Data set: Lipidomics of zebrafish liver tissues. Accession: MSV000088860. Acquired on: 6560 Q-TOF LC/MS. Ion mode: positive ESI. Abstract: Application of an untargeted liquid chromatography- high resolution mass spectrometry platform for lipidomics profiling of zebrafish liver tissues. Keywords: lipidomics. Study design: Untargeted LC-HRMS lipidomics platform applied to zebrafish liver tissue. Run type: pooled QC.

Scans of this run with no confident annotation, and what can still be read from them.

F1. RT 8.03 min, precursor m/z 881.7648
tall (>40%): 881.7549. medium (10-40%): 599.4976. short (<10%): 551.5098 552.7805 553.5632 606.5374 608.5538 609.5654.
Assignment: Best ion formula, uncertain: C57H101O6+. This scan alone may not settle the call.

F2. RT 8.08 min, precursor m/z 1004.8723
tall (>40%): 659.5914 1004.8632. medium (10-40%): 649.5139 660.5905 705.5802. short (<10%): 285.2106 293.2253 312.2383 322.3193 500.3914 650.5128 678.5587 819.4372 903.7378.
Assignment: Composition C65H114NO6+; not identified further. This scan alone may not settle the call.

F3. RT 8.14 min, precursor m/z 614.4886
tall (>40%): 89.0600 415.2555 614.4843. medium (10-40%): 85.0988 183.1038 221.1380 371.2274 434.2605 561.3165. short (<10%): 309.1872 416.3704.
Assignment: Best ion formula, uncertain: C31H68NO10+.
Assigned peaks: 89.0600 C4H9O2+; 183.1038 C13H13N+•; 221.1380 C10H21O5+; 371.2274 C16H35O9+; 415.2555 C18H39O10+; 614.4843 precursor

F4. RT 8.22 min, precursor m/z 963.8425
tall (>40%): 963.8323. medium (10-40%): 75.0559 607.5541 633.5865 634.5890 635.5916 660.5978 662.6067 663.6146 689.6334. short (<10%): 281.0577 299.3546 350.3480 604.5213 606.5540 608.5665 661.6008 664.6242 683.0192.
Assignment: Composition C61H112NaO6+; not identified further. Another ion of the same compound would help confirm this.

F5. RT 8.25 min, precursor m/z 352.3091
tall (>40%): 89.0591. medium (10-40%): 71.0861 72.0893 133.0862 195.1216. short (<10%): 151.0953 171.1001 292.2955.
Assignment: Tentatively 2-[2-[2-(2-decoxyethoxy)ethoxy]ethoxy]ethanol, CCCCCCCCCCOCCOCCOCCOCCO or a related isomer (C18H38O5, [M+NH4]+). Class: Organooxygen compounds.
Assigned peaks: 71.0861 C5H11+; 151.0953 C6H15O4+; 195.1216 C8H19O5+
Possible structures for C18H38O5 [M+NH4]+ (probability): 0.34 2-[2-[2-(2-decoxyethoxy)ethoxy]ethoxy]ethanol, CCCCCCCCCCOCCOCCOCCOCCO; 0.08 2-[2-[2-[2-(8-methylnonoxy)ethoxy]ethoxy]ethoxy]ethanol, CC(C)CCCCCCCOCCOCCOCCOCCO; 0.58 none of these

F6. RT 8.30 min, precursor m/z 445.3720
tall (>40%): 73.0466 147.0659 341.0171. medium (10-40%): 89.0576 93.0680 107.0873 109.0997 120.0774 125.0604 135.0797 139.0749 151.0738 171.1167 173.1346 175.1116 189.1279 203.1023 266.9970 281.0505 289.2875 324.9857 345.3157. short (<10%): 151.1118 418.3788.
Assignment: Best ion formula, uncertain: C29H49O3+. This scan alone may not settle the call.

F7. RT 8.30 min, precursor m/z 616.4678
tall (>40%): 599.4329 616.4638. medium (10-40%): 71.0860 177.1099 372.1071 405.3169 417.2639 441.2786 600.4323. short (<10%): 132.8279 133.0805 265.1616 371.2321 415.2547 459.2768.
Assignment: Best ion formula, uncertain: C30H66NO11+. This scan alone may not settle the call.

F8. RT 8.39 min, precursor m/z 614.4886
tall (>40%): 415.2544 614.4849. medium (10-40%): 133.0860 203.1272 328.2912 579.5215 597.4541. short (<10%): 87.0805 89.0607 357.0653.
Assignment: Best ion formula, uncertain: C31H68NO10+.
Assigned peaks: 87.0805 C5H11O+; 89.0607 C4H9O2+; 133.0860 C6H13O3+; 203.1272 C10H19O4+; 415.2544 C18H39O10+; 597.4541 C31H65O10+; 614.4849 precursor
Possible structures for C31H64O10 [M+NH4]+ (probability): 0.26 CCCCCCCCCCCCCOCCOCCOCCOCCOCCOCCOCCOCCOCCO; 0.74 none of these

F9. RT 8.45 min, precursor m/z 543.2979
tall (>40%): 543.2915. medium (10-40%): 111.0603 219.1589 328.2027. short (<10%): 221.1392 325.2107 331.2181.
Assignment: Best ion formula, uncertain: C29H44NaO8+. Another ion of the same compound would help confirm this.

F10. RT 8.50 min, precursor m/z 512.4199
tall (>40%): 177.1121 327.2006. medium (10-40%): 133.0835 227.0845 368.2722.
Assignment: Tentatively Dodecylheptaglycol, CCCCCCCCCCCCOCCOCCOCCOCCOCCOCCOCCO or a related isomer (C26H54O8, [M+NH4]+). Class: Organooxygen compounds.
Assigned peaks: 177.1121 C8H17O4+; 327.2006 C14H31O8+
Possible structures for C26H54O8 [M+NH4]+ (probability): 0.56 Dodecylheptaglycol, CCCCCCCCCCCCOCCOCCOCCOCCOCCOCCOCCO; 0.06 CCCCCCCC(CCCC)OCCOCCOCCOCCOCCOCCOCCO; 0.06 CCCCCCOCCOCCOCCOCCOCCOCCOCCOCCCCCC; 0.03 CCCCCCCCCCCCC(O)COCCOCCOCCOCCOCCOCCO; 0.29 none of these

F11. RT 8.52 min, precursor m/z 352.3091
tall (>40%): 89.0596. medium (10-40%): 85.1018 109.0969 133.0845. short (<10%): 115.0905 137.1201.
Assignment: Tentatively 2-[2-[2-(2-decoxyethoxy)ethoxy]ethoxy]ethanol, CCCCCCCCCCOCCOCCOCCOCCO or a related isomer (C18H38O5, [M+NH4]+). Class: Organooxygen compounds.
Assigned peaks: 85.1018 C6H13+
Possible structures for C18H38O5 [M+NH4]+ (probability): 0.33 2-[2-[2-(2-decoxyethoxy)ethoxy]ethoxy]ethanol, CCCCCCCCCCOCCOCCOCCOCCO; 0.08 2-[2-[2-[2-(8-methylnonoxy)ethoxy]ethoxy]ethoxy]ethanol, CC(C)CCCCCCCOCCOCCOCCOCCO; 0.59 none of these

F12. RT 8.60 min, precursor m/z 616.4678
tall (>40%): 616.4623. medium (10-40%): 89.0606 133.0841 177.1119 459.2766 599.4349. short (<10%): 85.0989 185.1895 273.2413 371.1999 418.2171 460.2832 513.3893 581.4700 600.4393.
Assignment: Tentatively CCCCCCCCCCOCCOCCOCCOCCOCCOCCOCCOCCOCCOCCO or a related isomer (C30H62O11, [M+NH4]+). Class: Organooxygen compounds.
Assigned peaks: 89.0606 C4H9O2+; 177.1119 C8H17O4+; 185.1895 C12H25O+; 273.2413 C16H33O3+; 459.2766 C20H43O11+; 599.4349 C30H63O11+; 616.4623 precursor
Possible structures for C30H62O11 [M+NH4]+ (probability): 0.33 CCCCCCCCCCOCCOCCOCCOCCOCCOCCOCCOCCOCCOCCO; 0.67 none of these

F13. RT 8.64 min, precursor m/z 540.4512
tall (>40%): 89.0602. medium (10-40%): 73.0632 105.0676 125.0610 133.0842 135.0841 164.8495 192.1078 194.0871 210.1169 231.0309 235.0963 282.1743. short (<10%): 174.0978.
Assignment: Best ion formula, uncertain: C28H62NO8+.

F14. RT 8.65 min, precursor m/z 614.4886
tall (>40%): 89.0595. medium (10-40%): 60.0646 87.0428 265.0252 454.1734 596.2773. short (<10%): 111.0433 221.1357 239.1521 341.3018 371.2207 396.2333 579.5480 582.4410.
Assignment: Tentatively CCCCCCCCCCCCCOCCOCCOCCOCCOCCOCCOCCOCCOCCO or a related isomer (C31H64O10, [M+NH4]+).
Assigned peaks: 89.0595 C4H9O2+; 111.0433 C6H7O2+
Possible structures for C31H64O10 [M+NH4]+ (probability): 0.35 CCCCCCCCCCCCCOCCOCCOCCOCCOCCOCCOCCOCCOCCO; 0.65 none of these

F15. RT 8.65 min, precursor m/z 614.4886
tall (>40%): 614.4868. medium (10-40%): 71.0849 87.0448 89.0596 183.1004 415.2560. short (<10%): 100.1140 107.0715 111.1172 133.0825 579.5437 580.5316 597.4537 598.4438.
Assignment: Best ion formula, uncertain: C31H68NO10+. Class: Organooxygen compounds.
Assigned peaks: 71.0849 C5H11+; 87.0448 C4H7O2+; 89.0596 C4H9O2+; 111.1172 C8H15+; 183.1004 C10H15O3+; 415.2560 C18H39O10+; 597.4537 C31H65O10+; 614.4868 precursor
Possible structures for C31H64O10 [M+NH4]+ (probability): 0.26 CCCCCCCCCCCCCOCCOCCOCCOCCOCCOCCOCCOCCOCCO; 0.74 none of these

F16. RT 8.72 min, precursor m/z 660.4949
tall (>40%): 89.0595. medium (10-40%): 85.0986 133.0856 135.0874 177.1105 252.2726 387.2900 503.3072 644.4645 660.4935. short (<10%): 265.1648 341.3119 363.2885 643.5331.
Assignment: Best ion formula, uncertain: C32H70NO12+.
Assigned peaks: 89.0595 C4H9O2+; 133.0856 C6H13O3+; 265.1648 C12H25O6+; 503.3072 C22H47O12+; 660.4935 precursor
